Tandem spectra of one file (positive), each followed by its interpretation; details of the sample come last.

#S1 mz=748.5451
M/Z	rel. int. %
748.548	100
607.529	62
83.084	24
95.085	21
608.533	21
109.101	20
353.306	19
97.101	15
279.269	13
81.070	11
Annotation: Composition C40H79NO9P+; not identified further. Likely class: Glycerophospholipids. It comes off at 18.5 min.
Peaks: 81.070 C6H9+; 83.084 C6H11+; 95.085 C7H11+; 97.101 C7H13+; 109.101 C8H13+; 353.306 C25H39N+•; 748.548 precursor

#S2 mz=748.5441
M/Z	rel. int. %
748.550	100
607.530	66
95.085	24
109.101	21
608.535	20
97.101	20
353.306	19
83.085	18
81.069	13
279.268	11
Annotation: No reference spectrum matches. No confident formula. Low-mass fragments fit 109.101 C8H13+, 97.101 C7H13+, 95.085 C7H11+, 83.085 C6H11+, 81.069 C6H9+. It comes off at 18.7 min.

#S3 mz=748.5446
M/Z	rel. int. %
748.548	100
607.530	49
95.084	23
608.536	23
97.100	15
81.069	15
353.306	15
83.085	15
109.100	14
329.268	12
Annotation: Composition C40H79NO9P+; not identified further. Likely class: Glycerophospholipids. It comes off at 18.7 min.
Peaks: 81.069 C6H9+; 83.085 C6H11+; 95.084 C7H11+; 97.100 C7H13+; 109.100 C8H13+; 329.268 C19H37O4+; 353.306 C25H39N+•; 748.548 precursor

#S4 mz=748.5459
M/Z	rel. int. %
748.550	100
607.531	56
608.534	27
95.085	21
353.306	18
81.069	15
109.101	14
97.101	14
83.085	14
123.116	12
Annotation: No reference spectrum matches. Candidate ion formulas, none certain: C47H74NO6+, score 0.24. Low-mass fragments fit 123.116 C9H15+, 109.101 C8H13+, 97.101 C7H13+, 95.085 C7H11+, 83.085 C6H11+, 81.069 C6H9+. It comes off at 19.0 min.

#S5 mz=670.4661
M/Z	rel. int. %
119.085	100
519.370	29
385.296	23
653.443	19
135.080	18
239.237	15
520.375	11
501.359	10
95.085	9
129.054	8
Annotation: Tentative composition C40H64NO7+. It comes off at 19.3 min.
Peaks: 95.085 C7H11+; 119.085 C9H11+; 129.054 C6H9O3+; 135.080 C9H11O+; 385.296 C25H39NO2+•

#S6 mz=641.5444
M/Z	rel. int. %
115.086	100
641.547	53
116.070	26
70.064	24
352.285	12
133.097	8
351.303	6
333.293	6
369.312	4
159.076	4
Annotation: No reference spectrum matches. Candidate ion formulas, none certain: C37H73N2O6+, score 0.36. Low-mass fragments fit 116.070 C5H10NO2+, 115.086 C5H11N2O+, 70.064 C4H8N+. Commonly read as 70.064 (proline immonium), though other structures fit. It comes off at 20.0 min.

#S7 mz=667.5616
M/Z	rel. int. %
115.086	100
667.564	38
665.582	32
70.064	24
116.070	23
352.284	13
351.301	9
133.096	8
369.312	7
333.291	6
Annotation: Likely formula C39H74N2O6 ([M+H]+, ion C39H75N2O6+). It comes off at 20.1 min.
Peaks: 70.064 C4H8N+; 115.086 C5H11N2O+; 116.070 C5H10NO2+; 133.096 C5H13N2O2+; 351.301 C26H39+; 352.284 C21H38NO3+; 667.564 precursor
Chance of each structure for C39H74N2O6 [M+H]+: CCCCCCC=CCCCCCCCC(O)CC(=O)OC(CCCCCCCCCCCCC)CC(=O)NC(CCCN)C(=O)O (in silico), p=0.11; not listed, p=0.89

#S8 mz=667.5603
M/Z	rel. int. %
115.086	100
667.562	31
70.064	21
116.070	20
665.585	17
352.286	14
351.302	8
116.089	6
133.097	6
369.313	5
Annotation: Likely formula C39H74N2O6 ([M+H]+, ion C39H75N2O6+). It comes off at 20.2 min.
Peaks: 70.064 C4H8N+; 115.086 C5H11N2O+; 116.070 C5H10NO2+; 133.097 C5H13N2O2+; 351.302 C26H39+; 352.286 C24H36N2+•; 667.562 precursor
Chance of each structure for C39H74N2O6 [M+H]+: CCCCCCC=CCCCCCCCC(O)CC(=O)OC(CCCCCCCCCCCCC)CC(=O)NC(CCCN)C(=O)O (in silico), p=0.11; not listed, p=0.89

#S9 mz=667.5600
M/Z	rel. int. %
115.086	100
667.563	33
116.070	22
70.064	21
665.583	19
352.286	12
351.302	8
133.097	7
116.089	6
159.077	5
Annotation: Likely formula C39H74N2O6 ([M+H]+, ion C39H75N2O6+). Likely class: Carboxylic acids and derivatives. It comes off at 20.2 min.
Peaks: 70.064 C4H8N+; 115.086 C5H11N2O+; 116.070 C5H10NO2+; 133.097 C5H13N2O2+; 351.302 C26H39+; 352.286 C24H36N2+•; 667.563 precursor
Chance of each structure for C39H74N2O6 [M+H]+: CCCCCCC=CCCCCCCCC(O)CC(=O)OC(CCCCCCCCCCCCC)CC(=O)NC(CCCN)C(=O)O (in silico), p=0.11; not listed, p=0.89

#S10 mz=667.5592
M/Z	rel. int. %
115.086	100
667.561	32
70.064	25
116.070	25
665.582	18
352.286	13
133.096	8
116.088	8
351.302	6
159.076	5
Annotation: Likely formula C39H74N2O6 ([M+H]+, ion C39H75N2O6+). Likely class: Carboxylic acids and derivatives. It comes off at 20.2 min.
Peaks: 70.064 C4H8N+; 115.086 C5H11N2O+; 116.070 C5H10NO2+; 133.096 C5H13N2O2+; 159.076 C6H11N2O3+; 351.302 C26H39+; 352.286 C24H36N2+•; 667.561 precursor
Chance of each structure for C39H74N2O6 [M+H]+: CCCCCCC=CCCCCCCCC(O)CC(=O)OC(CCCCCCCCCCCCC)CC(=O)NC(CCCN)C(=O)O (in silico), p=0.11; not listed, p=0.89

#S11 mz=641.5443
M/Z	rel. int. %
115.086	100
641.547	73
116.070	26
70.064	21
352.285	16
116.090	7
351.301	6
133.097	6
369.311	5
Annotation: Likely formula C37H72N2O6 ([M+H]+, ion C37H73N2O6+). It comes off at 20.2 min.
Peaks: 70.064 C4H8N+; 115.086 C5H11N2O+; 116.070 C5H10NO2+; 133.097 C5H13N2O2+; 352.285 C24H36N2+•; 641.547 precursor

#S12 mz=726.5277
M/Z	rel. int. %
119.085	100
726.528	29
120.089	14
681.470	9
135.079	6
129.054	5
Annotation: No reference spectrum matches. No confident formula. Low-mass fragments fit 129.054 C6H9O3+, 119.085 C9H11+. It comes off at 20.2 min.

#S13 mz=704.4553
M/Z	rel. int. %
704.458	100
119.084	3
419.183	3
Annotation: Tentative composition C42H64NaO7+. The selected precursor is its M+1 isotope peak. It comes off at 20.3 min.

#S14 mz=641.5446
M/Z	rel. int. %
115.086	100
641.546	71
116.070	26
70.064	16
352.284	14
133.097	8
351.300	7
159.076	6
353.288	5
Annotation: Likely formula C37H72N2O6 ([M+H]+, ion C37H73N2O6+). Likely class: Carboxylic acids and derivatives. It comes off at 20.3 min.
Peaks: 70.064 C4H8N+; 115.086 C5H11N2O+; 116.070 C5H10NO2+; 133.097 C5H13N2O2+; 159.076 C6H11N2O3+; 352.284 C21H38NO3+; 641.546 precursor

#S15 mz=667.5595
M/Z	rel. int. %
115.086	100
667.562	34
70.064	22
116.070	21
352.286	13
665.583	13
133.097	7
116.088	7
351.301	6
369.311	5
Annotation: Likely formula C39H74N2O6 ([M+H]+, ion C39H75N2O6+). Likely class: Carboxylic acids and derivatives. It comes off at 20.4 min.
Peaks: 70.064 C4H8N+; 115.086 C5H11N2O+; 116.070 C5H10NO2+; 133.097 C5H13N2O2+; 352.286 C24H36N2+•; 667.562 precursor
Chance of each structure for C39H74N2O6 [M+H]+: CCCCCCC=CCCCCCCCC(O)CC(=O)OC(CCCCCCCCCCCCC)CC(=O)NC(CCCN)C(=O)O (in silico), p=0.11; not listed, p=0.89

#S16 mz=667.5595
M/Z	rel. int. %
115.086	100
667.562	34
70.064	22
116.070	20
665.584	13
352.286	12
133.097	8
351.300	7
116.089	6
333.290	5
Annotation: Likely formula C39H74N2O6 ([M+H]+, ion C39H75N2O6+). Likely class: Carboxylic acids and derivatives. It comes off at 20.4 min.
Peaks: 70.064 C4H8N+; 115.086 C5H11N2O+; 116.070 C5H10NO2+; 133.097 C5H13N2O2+; 351.300 C21H39N2O2+; 352.286 C24H36N2+•; 667.562 precursor
Chance of each structure for C39H74N2O6 [M+H]+: CCCCCCC=CCCCCCCCC(O)CC(=O)OC(CCCCCCCCCCCCC)CC(=O)NC(CCCN)C(=O)O (in silico), p=0.11; not listed, p=0.89

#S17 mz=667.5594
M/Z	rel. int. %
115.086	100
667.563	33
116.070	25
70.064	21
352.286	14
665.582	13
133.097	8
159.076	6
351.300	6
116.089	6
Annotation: Likely formula C39H74N2O6 ([M+H]+, ion C39H75N2O6+). It comes off at 20.5 min.
Peaks: 70.064 C4H8N+; 115.086 C5H11N2O+; 116.070 C5H10NO2+; 133.097 C5H13N2O2+; 159.076 C6H11N2O3+; 352.286 C24H36N2+•; 667.563 precursor
Chance of each structure for C39H74N2O6 [M+H]+: CCCCCCC=CCCCCCCCC(O)CC(=O)OC(CCCCCCCCCCCCC)CC(=O)NC(CCCN)C(=O)O (in silico), p=0.11; not listed, p=0.89

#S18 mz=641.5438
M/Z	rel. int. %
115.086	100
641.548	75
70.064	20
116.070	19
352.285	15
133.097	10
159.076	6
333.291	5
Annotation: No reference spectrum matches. Candidate ion formulas, none certain: C37H73N2O6+, score 0.36. Low-mass fragments fit 159.076 C6H11N2O3+, 133.097 C5H13N2O2+, 116.070 C5H10NO2+, 115.086 C5H11N2O+. It comes off at 20.5 min.

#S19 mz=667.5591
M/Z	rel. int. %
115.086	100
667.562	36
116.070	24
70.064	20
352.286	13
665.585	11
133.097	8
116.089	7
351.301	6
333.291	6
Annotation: Likely formula C39H74N2O6 ([M+H]+, ion C39H75N2O6+). Likely class: Carboxylic acids and derivatives. It comes off at 20.7 min.
Peaks: 70.064 C4H8N+; 115.086 C5H11N2O+; 116.070 C5H10NO2+; 133.097 C5H13N2O2+; 351.301 C26H39+; 352.286 C24H36N2+•; 667.562 precursor
Chance of each structure for C39H74N2O6 [M+H]+: CCCCCCC=CCCCCCCCC(O)CC(=O)OC(CCCCCCCCCCCCC)CC(=O)NC(CCCN)C(=O)O (in silico), p=0.11; not listed, p=0.89

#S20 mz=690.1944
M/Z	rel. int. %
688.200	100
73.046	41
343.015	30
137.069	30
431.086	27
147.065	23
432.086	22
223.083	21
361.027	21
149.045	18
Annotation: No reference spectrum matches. No confident formula. Low-mass fragments fit 149.045 C6H5N4O+. It comes off at 20.7 min.

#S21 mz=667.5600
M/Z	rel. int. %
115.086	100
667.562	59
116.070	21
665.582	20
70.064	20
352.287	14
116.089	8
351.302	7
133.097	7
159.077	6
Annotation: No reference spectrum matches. No confident formula. Low-mass fragments fit 133.097 C5H13N2O2+, 116.070 C5H10NO2+, 115.086 C5H11N2O+, 70.064 C4H8N+. Commonly read as 70.064 (proline immonium), though other structures fit. It comes off at 20.7 min.

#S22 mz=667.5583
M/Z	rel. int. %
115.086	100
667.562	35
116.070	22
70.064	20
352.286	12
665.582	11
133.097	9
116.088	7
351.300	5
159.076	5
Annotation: Likely formula C39H74N2O6 ([M+H]+, ion C39H75N2O6+). Likely class: Carboxylic acids and derivatives. It comes off at 20.9 min.
Peaks: 70.064 C4H8N+; 115.086 C5H11N2O+; 116.070 C5H10NO2+; 133.097 C5H13N2O2+; 159.076 C6H11N2O3+; 352.286 C24H36N2+•; 667.562 precursor
Chance of each structure for C39H74N2O6 [M+H]+: CCCCCCC=CCCCCCCCC(O)CC(=O)OC(CCCCCCCCCCCCC)CC(=O)NC(CCCN)C(=O)O (in silico), p=0.11; not listed, p=0.89

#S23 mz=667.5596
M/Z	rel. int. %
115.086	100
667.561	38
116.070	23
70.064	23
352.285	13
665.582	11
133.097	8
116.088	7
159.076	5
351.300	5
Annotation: Likely formula C39H74N2O6 ([M+H]+, ion C39H75N2O6+). Likely class: Carboxylic acids and derivatives. It comes off at 21.0 min.
Peaks: 70.064 C4H8N+; 115.086 C5H11N2O+; 116.070 C5H10NO2+; 133.097 C5H13N2O2+; 159.076 C6H11N2O3+; 352.285 C24H36N2+•; 667.561 precursor
Chance of each structure for C39H74N2O6 [M+H]+: CCCCCCC=CCCCCCCCC(O)CC(=O)OC(CCCCCCCCCCCCC)CC(=O)NC(CCCN)C(=O)O (in silico), p=0.11; not listed, p=0.89

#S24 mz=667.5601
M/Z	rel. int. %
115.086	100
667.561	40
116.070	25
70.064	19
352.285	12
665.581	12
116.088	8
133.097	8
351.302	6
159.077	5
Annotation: Likely formula C39H74N2O6 ([M+H]+, ion C39H75N2O6+). Likely class: Carboxylic acids and derivatives. It comes off at 21.0 min.
Peaks: 70.064 C4H8N+; 115.086 C5H11N2O+; 116.070 C5H10NO2+; 133.097 C5H13N2O2+; 351.302 C26H39+; 352.285 C24H36N2+•; 667.561 precursor
Chance of each structure for C39H74N2O6 [M+H]+: CCCCCCC=CCCCCCCCC(O)CC(=O)OC(CCCCCCCCCCCCC)CC(=O)NC(CCCN)C(=O)O (in silico), p=0.11; not listed, p=0.89

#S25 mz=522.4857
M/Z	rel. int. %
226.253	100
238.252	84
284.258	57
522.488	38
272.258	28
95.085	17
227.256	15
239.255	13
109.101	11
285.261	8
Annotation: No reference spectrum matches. No confident formula. Low-mass fragments fit 109.101 C8H13+, 95.085 C7H11+. It comes off at 21.1 min.

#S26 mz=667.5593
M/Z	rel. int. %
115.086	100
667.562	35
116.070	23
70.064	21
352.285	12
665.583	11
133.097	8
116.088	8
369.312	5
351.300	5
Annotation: Likely formula C39H74N2O6 ([M+H]+, ion C39H75N2O6+). Likely class: Carboxylic acids and derivatives. It comes off at 21.2 min.
Peaks: 70.064 C4H8N+; 115.086 C5H11N2O+; 116.070 C5H10NO2+; 133.097 C5H13N2O2+; 351.300 C21H39N2O2+; 352.285 C24H36N2+•; 667.562 precursor
Chance of each structure for C39H74N2O6 [M+H]+: CCCCCCC=CCCCCCCCC(O)CC(=O)OC(CCCCCCCCCCCCC)CC(=O)NC(CCCN)C(=O)O (in silico), p=0.11; not listed, p=0.89

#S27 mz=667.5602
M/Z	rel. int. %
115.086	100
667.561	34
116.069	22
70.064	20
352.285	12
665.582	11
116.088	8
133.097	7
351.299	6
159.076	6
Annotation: Likely formula C39H74N2O6 ([M+H]+, ion C39H75N2O6+). Likely class: Carboxylic acids and derivatives. It comes off at 21.2 min.
Peaks: 70.064 C4H8N+; 115.086 C5H11N2O+; 116.069 C5H10NO2+; 133.097 C5H13N2O2+; 159.076 C6H11N2O3+; 351.299 C21H39N2O2+; 352.285 C24H36N2+•; 667.561 precursor
Chance of each structure for C39H74N2O6 [M+H]+: CCCCCCC=CCCCCCCCC(O)CC(=O)OC(CCCCCCCCCCCCC)CC(=O)NC(CCCN)C(=O)O (in silico), p=0.11; not listed, p=0.89

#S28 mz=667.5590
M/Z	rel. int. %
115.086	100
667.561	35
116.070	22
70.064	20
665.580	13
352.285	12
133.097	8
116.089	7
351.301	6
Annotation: Likely formula C39H74N2O6 ([M+H]+, ion C39H75N2O6+). Likely class: Carboxylic acids and derivatives. It comes off at 21.2 min.
Peaks: 70.064 C4H8N+; 115.086 C5H11N2O+; 116.070 C5H10NO2+; 133.097 C5H13N2O2+; 352.285 C24H36N2+•; 667.561 precursor
Chance of each structure for C39H74N2O6 [M+H]+: CCCCCCC=CCCCCCCCC(O)CC(=O)OC(CCCCCCCCCCCCC)CC(=O)NC(CCCN)C(=O)O (in silico), p=0.11; not listed, p=0.89

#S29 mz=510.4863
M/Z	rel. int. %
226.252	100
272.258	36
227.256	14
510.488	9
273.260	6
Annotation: [M+H]+ of C32H63NO3; probably 2-(hexadecanoylamino)hexadecanoic acid, CCCCCCCCCCCCCCCC(=O)NC(CCCCCCCCCCCCCC)C(=O)O or a near isomer. Likely class: Carboxylic acids and derivatives. It comes off at 21.4 min.
Peaks: 226.252 C15H32N+; 272.258 C16H34NO2+; 510.488 precursor
Chance of each structure for C32H63NO3 [M+H]+: 2-(hexadecanoylamino)hexadecanoic acid, CCCCCCCCCCCCCCCC(=O)NC(CCCCCCCCCCCCCC)C(=O)O, p=0.79; not listed, p=0.21

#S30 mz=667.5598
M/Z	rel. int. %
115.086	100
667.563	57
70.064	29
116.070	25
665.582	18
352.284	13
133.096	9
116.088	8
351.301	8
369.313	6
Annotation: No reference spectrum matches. No confident formula. Low-mass fragments fit 133.096 C5H13N2O2+, 116.070 C5H10NO2+, 115.086 C5H11N2O+, 70.064 C4H8N+. Commonly read as 70.064 (proline immonium), though other structures fit. It comes off at 21.4 min.

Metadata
Organism or sample type: Burkholderia
Acquired on: impact
Preparation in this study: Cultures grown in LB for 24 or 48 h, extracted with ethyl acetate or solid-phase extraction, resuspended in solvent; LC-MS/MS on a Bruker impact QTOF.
Sample: extract: ethyl acetate; medium: LB; strain: Burkholderia multivorans ATCC 17616; time: 48 h
Title: Burkholderia trimethoprim LB
Tags: Burkholderia, Trimethoprim
Repository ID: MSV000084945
